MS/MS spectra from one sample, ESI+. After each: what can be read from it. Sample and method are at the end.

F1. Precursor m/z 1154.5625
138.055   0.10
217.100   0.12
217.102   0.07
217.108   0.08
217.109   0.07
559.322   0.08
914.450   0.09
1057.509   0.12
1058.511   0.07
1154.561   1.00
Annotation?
Low-mass fragments fit 138.055 C7H8NO2+. No confident formula. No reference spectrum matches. RT = 13.0 min

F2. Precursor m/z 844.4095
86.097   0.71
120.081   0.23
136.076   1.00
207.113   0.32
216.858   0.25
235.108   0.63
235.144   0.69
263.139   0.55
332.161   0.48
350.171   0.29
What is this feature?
Low-mass fragments fit 136.076 C8H10NO+, 120.081 C8H10N+, 86.097 C5H12N+. No confident formula. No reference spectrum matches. RT = 13.3 min

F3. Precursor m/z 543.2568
86.097   0.13 <C5H12N+>
130.065   0.15 <C9H8N+>
159.092   1.00 <C10H11N2+>
160.095   0.07
187.087   0.06 <C11H11N2O+>
284.103   0.07 <C15H14N3O3+>
301.155   0.14 <C17H21N2O3+>
367.140   0.09 <C19H19N4O4+ (C7H16N2O3 lost)>
384.167   0.05 <C19H22N5O4+ (C7H13NO3 lost)>
395.135   0.06 <C20H19N4O5+ (C6H16N2O2 lost)>
Which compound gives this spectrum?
C26H35N6O7+; most likely C26H34N6O7 as [M+H]+. No structure assigned. RT = 15.1 min

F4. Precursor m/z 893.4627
72.081   0.41 <C4H10N+>
86.097   1.00 <C5H12N+>
120.081   0.41 <C8H10N+>
173.129   0.22 <C8H17N2O2+>
201.124   0.75 <C9H17N2O3+>
218.989   0.40 <C5H3N2O8+>
229.118   0.41 <C10H17N2O4+>
330.166   0.69 <C14H24N3O6+>
411.224   0.24
429.235   0.34
What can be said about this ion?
C41H65N8O14+; most likely C41H64N8O14 as [M+H]+. No structure assigned. Likely class: Carboxylic acids and derivatives. RT = 17.9 min.
Possible structures for C41H64N8O14 [M+H]+ (probability): CC(C)CC(NC(=O)C(CC(N)=O)NC(=O)C(NC(=O)C(N)CCC(=O)O)C(C)C)C(O)CC(C)C(=O)NC(C)C(=O)NC(CCC(=O)O)C(=O)NC(Cc1ccccc1)C(=O)O 48%; other 52%

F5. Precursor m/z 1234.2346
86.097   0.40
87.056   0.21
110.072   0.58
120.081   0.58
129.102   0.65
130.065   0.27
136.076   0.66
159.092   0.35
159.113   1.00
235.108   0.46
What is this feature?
Low-mass fragments fit 159.113 C7H15N2O2+, 159.092 C10H11N2+, 136.076 C8H10NO+, 130.065 C9H8N+, 129.102 C6H13N2O+, 120.081 C8H10N+, 110.072 C5H8N3+, 87.056 C3H7N2O+, 86.097 C5H12N+. No confident formula. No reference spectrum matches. RT = 18.5 min

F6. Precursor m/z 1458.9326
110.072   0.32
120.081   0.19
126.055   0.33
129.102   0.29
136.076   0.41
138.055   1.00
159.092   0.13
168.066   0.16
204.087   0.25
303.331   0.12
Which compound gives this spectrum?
Low-mass fragments fit 168.066 C8H10NO3+, 159.092 C10H11N2+, 138.055 C7H8NO2+, 136.076 C8H10NO+, 129.102 C6H13N2O+, 126.055 C6H8NO2+, 120.081 C8H10N+, 110.072 C5H8N3+. No confident formula. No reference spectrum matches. RT = 26.5 min

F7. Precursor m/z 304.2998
57.071   0.01 <C4H9+>
71.086   0.01 <C5H11+>
76.074   0.01
80.050   0.17 <C5H6N+>
81.070   0.01 <C6H9+>
85.102   0.01 <C6H13+>
90.977   0.01
91.055   0.01 <C7H7+>
257.267   0.01
304.300   1.00 <precursor>
Identity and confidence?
[M]+ of C21H38N; a weak lead is Cetylpyridinium, CCCCCCCCCCCCCCCC[n+]1ccccc1 or something close to it. Likely class: Pyridines and derivatives. This scan alone may not settle the call. RT = 30.8 min.
Possible structures for C21H38N [M]+ (probability): Cetylpyridinium, CCCCCCCCCCCCCCCC[n+]1ccccc1 68%; other 32%

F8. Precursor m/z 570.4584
57.071   0.03
71.086   0.03
74.097   0.31
80.948   0.03
87.045   0.04 <C4H7O2+>
89.060   1.00 <C4H9O2+>
107.071   0.03
133.086   0.63 <C6H13O3+>
177.112   0.15 <C8H17O4+>
303.330   0.08
What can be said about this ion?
Best ion formula, uncertain: C29H64NO9+. Likely class: Organooxygen compounds. RT = 31.5 min

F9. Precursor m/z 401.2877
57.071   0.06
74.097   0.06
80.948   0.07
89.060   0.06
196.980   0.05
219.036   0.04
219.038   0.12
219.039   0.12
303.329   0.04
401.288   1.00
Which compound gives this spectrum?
Low-mass fragments fit 89.060 C4H9O2+, 74.097 C4H12N+. No confident formula. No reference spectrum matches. RT = 31.6 min

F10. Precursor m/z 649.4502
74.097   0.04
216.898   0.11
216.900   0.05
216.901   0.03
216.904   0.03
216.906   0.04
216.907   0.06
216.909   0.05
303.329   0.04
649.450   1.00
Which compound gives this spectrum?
Ion formula C32H66NaO11+; adduct and structure open. Another ion of the same compound would help confirm this. RT = 32.5 min

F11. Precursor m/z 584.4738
57.071   0.04 <C4H9+>
74.097   0.15
87.045   0.05 <C4H7O2+>
89.060   1.00 <C4H9O2+>
133.086   0.56 <C6H13O3+>
177.112   0.12 <C8H17O4+>
219.052   0.05
219.054   0.11
219.055   0.15
303.329   0.04
Annotation?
[M+NH4]+ of C30H62O9; a weak lead is CCCCCCCCCCCCCCOCCOCCOCCOCCOCCOCCOCCOCCO or something close to it. Likely class: Organooxygen compounds. RT = 32.7 min.
Possible structures for C30H62O9 [M+NH4]+ (probability): CCCCCCCCCCCCCCOCCOCCOCCOCCOCCOCCOCCOCCO 37%; other 63%

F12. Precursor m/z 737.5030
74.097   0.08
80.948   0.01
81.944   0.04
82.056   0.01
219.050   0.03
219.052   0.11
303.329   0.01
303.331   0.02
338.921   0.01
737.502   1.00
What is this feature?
Ion formula C36H74NaO13+; adduct and structure open. Another ion of the same compound would help confirm this. RT = 32.9 min

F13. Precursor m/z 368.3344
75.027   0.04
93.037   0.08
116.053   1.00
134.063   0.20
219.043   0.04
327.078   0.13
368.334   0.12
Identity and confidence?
Formula candidates: C23H46NS+ (score 0.11, explains 36%). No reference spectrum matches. RT = 33.0 min

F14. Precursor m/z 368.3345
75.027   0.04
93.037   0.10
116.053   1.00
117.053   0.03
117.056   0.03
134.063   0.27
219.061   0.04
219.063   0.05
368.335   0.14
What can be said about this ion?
Formula candidates: C23H46NS+ (score 0.20, explains 45%). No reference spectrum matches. RT = 34.0 min

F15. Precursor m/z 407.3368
57.071   0.31 <C4H9+>
71.086   0.34 <C5H11+>
73.065   0.05 <C4H9O+>
85.102   0.18 <C6H13+>
89.060   1.00
107.071   0.04 <C4H11O3+>
133.086   0.30
218.021   0.05
360.324   0.07
388.340   0.06
What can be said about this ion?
[M+H]+ of C22H46O6; probably Laureth-5, CCCCCCCCCCCCOCCOCCOCCOCCOCCO or a near isomer. Likely class: Organooxygen compounds. RT = 34.4 min.
Possible structures for C22H46O6 [M+H]+ (probability): Laureth-5, CCCCCCCCCCCCOCCOCCOCCOCCOCCO 80%; other 20%

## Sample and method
Sample origin: Vipera
Instrument: Q Exactive HF
Preparation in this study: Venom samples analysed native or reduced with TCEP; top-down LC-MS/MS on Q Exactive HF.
Study design: Top-down proteomics of venoms from twelve Turkish viper species. Each venom was analysed native and after reduction with TCEP to characterise venom proteoforms including disulfide-bonded ones.
Treatment: native (not reduced)
Material: venom
Title: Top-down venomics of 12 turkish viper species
